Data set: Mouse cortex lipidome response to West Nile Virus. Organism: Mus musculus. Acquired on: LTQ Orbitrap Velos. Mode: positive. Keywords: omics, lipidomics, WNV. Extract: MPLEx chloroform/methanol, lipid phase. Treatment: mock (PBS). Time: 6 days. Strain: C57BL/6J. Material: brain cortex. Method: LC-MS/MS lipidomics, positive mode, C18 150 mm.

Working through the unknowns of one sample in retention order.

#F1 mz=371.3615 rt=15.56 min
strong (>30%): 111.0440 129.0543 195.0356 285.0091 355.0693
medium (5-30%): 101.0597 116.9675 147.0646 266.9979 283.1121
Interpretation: By mass alone: 129.0543 C6H9O3+, 111.0440 C6H7O2+, 101.0597 C5H9O2+.

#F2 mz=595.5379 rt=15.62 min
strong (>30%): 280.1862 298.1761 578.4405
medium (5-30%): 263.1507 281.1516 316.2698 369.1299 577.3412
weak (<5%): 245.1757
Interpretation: Composition C36H71N2O4+; not identified further. A better scan would help confirm this. Much of the strong signal is not assigned to this ion.

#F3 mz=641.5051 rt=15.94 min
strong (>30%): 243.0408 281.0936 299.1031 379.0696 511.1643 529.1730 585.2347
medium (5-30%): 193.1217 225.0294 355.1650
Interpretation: Unknown.

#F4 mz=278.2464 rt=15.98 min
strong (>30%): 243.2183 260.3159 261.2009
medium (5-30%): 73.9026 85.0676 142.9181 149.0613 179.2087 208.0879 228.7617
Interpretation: Composition C18H32NO+; not identified further. A better scan would help confirm this. Much of the strong signal is not assigned to this ion.

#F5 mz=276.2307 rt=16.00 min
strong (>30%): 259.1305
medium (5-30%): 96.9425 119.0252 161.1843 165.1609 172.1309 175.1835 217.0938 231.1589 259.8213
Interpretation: Composition C18H30NO+; not identified further. A better scan would help confirm this. Much of the strong signal is not assigned to this ion.

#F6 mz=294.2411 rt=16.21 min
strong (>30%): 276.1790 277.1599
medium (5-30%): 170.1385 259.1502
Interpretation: Composition C18H32NO2+; not identified further. A better scan would help confirm this. Much of the strong signal is not assigned to this ion.

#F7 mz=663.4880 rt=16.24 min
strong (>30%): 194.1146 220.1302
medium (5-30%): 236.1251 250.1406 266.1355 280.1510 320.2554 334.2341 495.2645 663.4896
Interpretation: Tentative composition C36H68N2NaO7+. Confidence 0.55.
Fragment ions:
- 194.1146 C9H17NNaO2+
- 220.1302 C11H19NNaO2+
- 236.1251 C11H19NNaO3+
- 250.1406 C12H21NNaO3+
- 266.1355 C12H21NNaO4+
- 280.1510 C13H23NNaO4+
- 320.2554 C18H35NNaO2+
- 334.2341 C18H33NNaO3+
- 663.4896 C36H68N2NaO7+ precursor

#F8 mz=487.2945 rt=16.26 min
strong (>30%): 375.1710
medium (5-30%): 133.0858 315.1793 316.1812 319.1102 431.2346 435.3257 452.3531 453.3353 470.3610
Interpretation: Tentatively CC(C)(C)c1cc2c(c(C(C)(C)C)c1)OP(=O)(O)Oc1c(cc(C(C)(C)C)cc1C(C)(C)C)C2 (C29H43O4P, [M+H]+). Confidence 0.59.
Fragment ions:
- 319.1102 C17H20O4P+
- 375.1710 C21H28O4P+
- 431.2346 C25H36O4P+ loss of C4H8
Possible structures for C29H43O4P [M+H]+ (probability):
- CC(C)(C)c1cc2c(c(C(C)(C)C)c1)OP(=O)(O)Oc1c(cc(C(C)(C)C)cc1C(C)(C)C)C2 (59%)
- none of these (41%)

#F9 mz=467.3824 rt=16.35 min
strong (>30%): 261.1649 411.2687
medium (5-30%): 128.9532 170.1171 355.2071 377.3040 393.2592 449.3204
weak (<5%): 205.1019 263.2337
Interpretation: Tentative composition C27H51N2O4+. A better scan would help confirm this. Much of the strong signal is not assigned to this ion.

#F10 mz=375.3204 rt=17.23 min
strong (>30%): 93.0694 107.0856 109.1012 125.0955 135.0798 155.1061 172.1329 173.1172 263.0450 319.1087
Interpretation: By mass alone: 173.1172 C9H17O3+, 172.1329 C9H18NO2+, 109.1012 C8H13+, 107.0856 C8H11+, 93.0694 C7H9+.

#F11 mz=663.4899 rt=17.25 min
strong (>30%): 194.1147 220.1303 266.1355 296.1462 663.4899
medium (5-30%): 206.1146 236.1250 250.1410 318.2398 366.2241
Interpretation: Tentative composition C36H68N2NaO7+. Confidence 0.55.
Fragment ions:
- 194.1147 C9H17NNaO2+
- 206.1146 C10H17NNaO2+
- 220.1303 C11H19NNaO2+
- 236.1250 C11H19NNaO3+
- 250.1410 C12H21NNaO3+
- 266.1355 C12H21NNaO4+
- 296.1462 C13H23NNaO5+
- 318.2398 C18H33NNaO2+
- 366.2241 C18H33NNaO5+
- 663.4899 C36H68N2NaO7+ precursor

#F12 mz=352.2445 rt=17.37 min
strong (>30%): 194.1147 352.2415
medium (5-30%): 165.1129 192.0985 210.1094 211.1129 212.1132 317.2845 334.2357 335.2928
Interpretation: Mass differences fit H2O to 334.2357.

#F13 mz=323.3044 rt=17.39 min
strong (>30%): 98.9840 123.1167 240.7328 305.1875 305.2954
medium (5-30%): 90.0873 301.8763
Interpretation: Composition C20H39N2O+; not identified further.

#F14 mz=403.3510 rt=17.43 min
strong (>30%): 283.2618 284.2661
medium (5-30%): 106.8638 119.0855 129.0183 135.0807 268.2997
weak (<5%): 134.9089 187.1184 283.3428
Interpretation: By mass alone: 135.0807 C9H11O+, 129.0183 C5H5O4+, 119.0855 C9H11+.

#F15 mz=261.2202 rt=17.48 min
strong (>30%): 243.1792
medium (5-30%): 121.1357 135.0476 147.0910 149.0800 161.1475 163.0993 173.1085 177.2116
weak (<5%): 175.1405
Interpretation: Composition C18H29O+; not identified further. A better scan would help confirm this. Much of the strong signal is not assigned to this ion.
